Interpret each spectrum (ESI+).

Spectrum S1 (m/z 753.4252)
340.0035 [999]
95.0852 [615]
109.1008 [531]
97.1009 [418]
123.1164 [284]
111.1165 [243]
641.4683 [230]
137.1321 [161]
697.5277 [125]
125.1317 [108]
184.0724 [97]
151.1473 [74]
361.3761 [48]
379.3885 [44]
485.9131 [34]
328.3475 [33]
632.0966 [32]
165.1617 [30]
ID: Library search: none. Formula: undetermined. Low-mass fragments fit 151.1473 C11H19+, 137.1321 C10H17+, 125.1317 C9H17+, 123.1164 C9H15+, 111.1165 C8H15+, 109.1008 C8H13+, 97.1009 C7H13+, 95.0852 C7H11+. Elutes at 3820 s.

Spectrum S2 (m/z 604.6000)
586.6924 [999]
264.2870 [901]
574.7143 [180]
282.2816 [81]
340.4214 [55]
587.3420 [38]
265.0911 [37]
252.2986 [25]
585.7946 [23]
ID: Composition C40H78NO2+; not identified further. A better scan would help confirm this. Some main peaks are unassigned, so the spectrum may be mixed. Elutes at 3802 s.

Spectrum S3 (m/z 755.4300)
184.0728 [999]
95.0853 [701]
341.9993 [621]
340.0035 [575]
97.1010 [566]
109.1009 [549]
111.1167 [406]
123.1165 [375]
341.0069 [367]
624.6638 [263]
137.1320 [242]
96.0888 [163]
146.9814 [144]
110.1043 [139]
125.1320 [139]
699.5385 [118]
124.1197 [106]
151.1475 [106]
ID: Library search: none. Formula: undetermined. Low-mass fragments fit 151.1475 C11H19+, 137.1320 C10H17+, 125.1320 C9H17+, 123.1165 C9H15+, 111.1167 C8H15+, 109.1009 C8H13+, 97.1010 C7H13+, 95.0853 C7H11+. Elutes at 3823 s.

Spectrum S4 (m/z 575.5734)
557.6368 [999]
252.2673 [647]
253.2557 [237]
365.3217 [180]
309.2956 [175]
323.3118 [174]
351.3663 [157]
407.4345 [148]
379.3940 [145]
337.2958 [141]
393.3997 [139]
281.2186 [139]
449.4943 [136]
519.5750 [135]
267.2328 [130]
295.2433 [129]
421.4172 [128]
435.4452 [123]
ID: Composition C39H75O2+; not identified further. Another ion of the same compound would help confirm this. Some main peaks are unassigned, so the spectrum may be mixed. Elutes at 3819 s.

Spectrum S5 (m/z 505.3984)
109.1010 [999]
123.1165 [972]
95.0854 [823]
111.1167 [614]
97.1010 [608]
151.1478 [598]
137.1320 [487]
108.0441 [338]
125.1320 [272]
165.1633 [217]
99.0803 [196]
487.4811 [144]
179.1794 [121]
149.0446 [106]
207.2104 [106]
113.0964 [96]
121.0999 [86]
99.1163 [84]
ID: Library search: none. Candidate ion formulas, none certain: C30H53N2O4+ 0.74. The first would be C30H52N2O4 as [M+H]+. Assuming C30H53N2O4+: peaks explained: 207.2104 C15H27+, 179.1794 C13H23+, 165.1633 C12H21+, 151.1478 C11H19+, 137.1320 C10H17+, 125.1320 C9H17+, 123.1165 C9H15+, 113.0964 C7H13O+, 111.1167 C8H15+, 109.1010 C8H13+, 108.0441 C6H6NO+, 99.1163 C7H15+, 99.0803 C6H11O+, 97.1010 C7H13+, 95.0854 C7H11+. Elutes at 3819 s.

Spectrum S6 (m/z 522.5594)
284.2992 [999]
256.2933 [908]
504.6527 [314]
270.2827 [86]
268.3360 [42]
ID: Ion formula probably C35H72NO+. Elutes at 3835 s.

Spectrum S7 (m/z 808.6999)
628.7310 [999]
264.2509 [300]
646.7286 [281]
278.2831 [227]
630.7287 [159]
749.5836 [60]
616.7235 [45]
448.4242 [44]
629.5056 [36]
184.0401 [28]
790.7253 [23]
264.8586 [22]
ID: Composition C49H94NO7+; not identified further. A better scan would help confirm this. Some main peaks are unassigned, so the spectrum may be mixed. Elutes at 3852 s.

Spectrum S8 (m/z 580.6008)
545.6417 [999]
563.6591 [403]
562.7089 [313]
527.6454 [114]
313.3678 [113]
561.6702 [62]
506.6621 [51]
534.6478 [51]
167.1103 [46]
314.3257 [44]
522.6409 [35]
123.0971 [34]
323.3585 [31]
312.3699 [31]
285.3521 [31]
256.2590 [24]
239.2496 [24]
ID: Ion formula probably C38H78NO2+. A better scan would help confirm this. Some main peaks are unassigned, so the spectrum may be mixed. Elutes at 3839 s.

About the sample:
Organism: Homo sapiens
MS platform: LTQ Orbitrap Velos
Time: 0 h
Material: primary lung fibroblasts
Method: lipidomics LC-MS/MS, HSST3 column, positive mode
Treatment: mock infection (control)
Project: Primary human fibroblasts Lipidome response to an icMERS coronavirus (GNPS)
